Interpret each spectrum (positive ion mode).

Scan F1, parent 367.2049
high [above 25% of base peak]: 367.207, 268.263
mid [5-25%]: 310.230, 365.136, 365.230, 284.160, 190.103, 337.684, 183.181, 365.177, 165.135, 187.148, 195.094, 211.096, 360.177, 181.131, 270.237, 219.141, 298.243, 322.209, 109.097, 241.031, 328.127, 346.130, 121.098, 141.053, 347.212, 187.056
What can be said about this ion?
Ion formula probably C18H32NaO6+. This ion alone may not settle the call. Much of the strong signal is not assigned to this ion. RT = 5.3 min

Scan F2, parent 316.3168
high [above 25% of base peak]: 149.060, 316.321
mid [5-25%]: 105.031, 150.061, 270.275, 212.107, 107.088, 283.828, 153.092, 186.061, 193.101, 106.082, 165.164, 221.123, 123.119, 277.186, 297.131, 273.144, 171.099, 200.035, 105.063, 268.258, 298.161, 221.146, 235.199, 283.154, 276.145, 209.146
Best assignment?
Ion formula probably C19H42NO2+. A better scan would help confirm this. RT = 5.5 min

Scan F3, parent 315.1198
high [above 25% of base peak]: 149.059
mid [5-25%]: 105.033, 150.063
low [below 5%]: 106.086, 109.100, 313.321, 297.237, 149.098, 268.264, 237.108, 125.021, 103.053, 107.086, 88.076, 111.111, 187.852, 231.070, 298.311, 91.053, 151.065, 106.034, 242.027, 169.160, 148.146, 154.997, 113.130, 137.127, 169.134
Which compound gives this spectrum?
[M+H]+ of C18H18O5, probably Diethylene glycol dibenzoate, O=C(OCCOCCOC(=O)c1ccccc1)c1ccccc1. Confidence 0.82. RT = 5.6 min.
Peaks: 105.033 C7H5O+ benzoyl; 149.059 C9H9O2+ (loss of C9H10O3)
Structure candidates for C18H18O5 [M+H]+, most likely first: Diethylene glycol dibenzoate, O=C(OCCOCCOC(=O)c1ccccc1)c1ccccc1 (0.82); not listed (0.18)

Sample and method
Species: Homo sapiens
MS platform: maXis
Run details: extract: ethanol-water (1:1); method: maXis Impact, ESI positive; time: 4 months after first collection (Time2); material: hand skin swab
Project: Trace detection 10 volunteers 4 months later Time2
